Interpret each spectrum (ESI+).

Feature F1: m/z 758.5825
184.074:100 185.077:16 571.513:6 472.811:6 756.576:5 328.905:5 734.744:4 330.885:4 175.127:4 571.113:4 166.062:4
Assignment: Likely the lipid PC 34:2 (C42H80NO8P, [M+H]+). A better scan would help confirm this. Estimated probability 0.84. Eluted at 7.2 min.
Peak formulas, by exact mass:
571.513 C38H67O3+
184.074 C5H15NO4P+
166.062 C5H13NO3P+

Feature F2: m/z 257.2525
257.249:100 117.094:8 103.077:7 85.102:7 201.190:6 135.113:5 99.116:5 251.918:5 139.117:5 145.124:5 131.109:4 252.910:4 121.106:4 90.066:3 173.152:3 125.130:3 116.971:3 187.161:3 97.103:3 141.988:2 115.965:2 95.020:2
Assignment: Best ion formula, uncertain: C16H33O2+. A better scan would help confirm this. Eluted at 7.4 min.

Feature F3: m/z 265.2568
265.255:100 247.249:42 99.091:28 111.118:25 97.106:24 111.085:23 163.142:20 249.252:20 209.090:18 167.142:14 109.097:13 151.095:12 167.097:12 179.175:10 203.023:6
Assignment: By mass alone: 111.118 C8H15+. Eluted at 7.5 min.

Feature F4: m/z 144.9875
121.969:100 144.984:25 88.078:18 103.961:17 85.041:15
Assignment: Reads as inorganic or metal-containing ion. Estimated probability 0.80. Eluted at 7.5 min.

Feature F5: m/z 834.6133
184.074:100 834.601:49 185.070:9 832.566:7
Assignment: C48H85NO8P+; most likely C48H84NO8P as [M+H]+. No structure assigned. A better scan would help confirm this. Estimated probability 0.91. Eluted at 7.8 min.

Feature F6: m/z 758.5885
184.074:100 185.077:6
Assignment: Tentatively the lipid SM 36:4;O3 (C41H77N2O7P, [M+NH4]+). Estimated probability 0.69. Eluted at 7.9 min.

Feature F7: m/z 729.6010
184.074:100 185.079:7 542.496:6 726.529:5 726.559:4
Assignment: Likely the lipid SM 36:2;O2 (C41H81N2O6P, [M+H]+). Estimated probability 0.78. Eluted at 8.0 min.
Peak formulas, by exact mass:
184.074 C5H15NO4P+

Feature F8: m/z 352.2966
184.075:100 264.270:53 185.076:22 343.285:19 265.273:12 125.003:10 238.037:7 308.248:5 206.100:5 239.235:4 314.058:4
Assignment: Candidate ion formulas, none certain: C20H38N3O2+ (score 0.09, explains 42%). Eluted at 8.2 min.

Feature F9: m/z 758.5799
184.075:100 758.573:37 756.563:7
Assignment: C42H81NO8P+; most likely C42H80NO8P as [M+H]+. No structure assigned. Class: Glycerophospholipids. Estimated probability 0.76. Eluted at 8.5 min.

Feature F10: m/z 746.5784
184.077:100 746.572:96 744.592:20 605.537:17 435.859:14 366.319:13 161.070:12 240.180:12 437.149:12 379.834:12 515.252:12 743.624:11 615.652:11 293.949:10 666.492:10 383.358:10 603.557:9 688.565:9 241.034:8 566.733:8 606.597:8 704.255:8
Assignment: C41H81NO8P+; most likely C41H80NO8P as [M+H]+. No structure assigned. Eluted at 8.6 min.

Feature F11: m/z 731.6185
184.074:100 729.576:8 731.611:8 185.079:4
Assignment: Best ion formula, uncertain: C41H84N2O6P+. Estimated probability 0.66. Eluted at 8.8 min.
Peak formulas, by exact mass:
731.611 C41H84N2O6P+ (precursor)
184.074 C5H15NO4P+

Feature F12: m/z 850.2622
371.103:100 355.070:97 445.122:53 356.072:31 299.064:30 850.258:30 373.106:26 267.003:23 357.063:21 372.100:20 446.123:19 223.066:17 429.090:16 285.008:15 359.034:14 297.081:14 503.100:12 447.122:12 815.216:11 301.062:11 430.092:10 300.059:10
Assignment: Reads as siloxane background ion. Estimated probability 0.95. Eluted at 9.0 min.

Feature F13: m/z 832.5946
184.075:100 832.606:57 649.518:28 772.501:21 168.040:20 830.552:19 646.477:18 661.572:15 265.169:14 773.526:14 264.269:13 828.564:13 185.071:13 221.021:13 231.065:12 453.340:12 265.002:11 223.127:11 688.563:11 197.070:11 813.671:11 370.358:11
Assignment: Tentatively the lipid PC 40:7 (C48H82NO8P, [M+H]+). Estimated probability 0.56. Eluted at 9.1 min.
Peak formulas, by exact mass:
264.269 C18H34N+
221.021 C7H10O6P+

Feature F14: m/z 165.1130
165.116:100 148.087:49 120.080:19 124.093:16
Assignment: Best ion formula, uncertain: C8H13N4+. A better scan would help confirm this. Estimated probability 0.86. Eluted at 9.9 min.
Peak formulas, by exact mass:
165.116 C8H13N4+ (precursor)
148.087 C8H10N3+ (NH3 lost)
Possible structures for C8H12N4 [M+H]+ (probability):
N'-(2,6-dimethylpyrimidin-4-yl)ethanimidamide, CC(N)=Nc1cc(C)nc(C)n1 0.05
CC1=NC(C)=NC(C)=NC(C)=N1 (in silico) 0.05
N'-(4,6-dimethylpyrimidin-2-yl)ethanimidamide, CC(N)=Nc1nc(C)cc(C)n1 0.05
other 0.85

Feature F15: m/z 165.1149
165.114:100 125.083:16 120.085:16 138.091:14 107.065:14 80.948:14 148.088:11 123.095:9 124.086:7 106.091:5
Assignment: The ion is C8H13N4+. A better scan would help confirm this. Eluted at 9.9 min.

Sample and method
Sample origin: Homo sapiens
Instrument: maXis
Study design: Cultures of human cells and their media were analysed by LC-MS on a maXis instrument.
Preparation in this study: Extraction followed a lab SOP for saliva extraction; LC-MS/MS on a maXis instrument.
Method: maXis
Material: cell culture
Title: Human cell cultures
Keywords: cell cultures, media
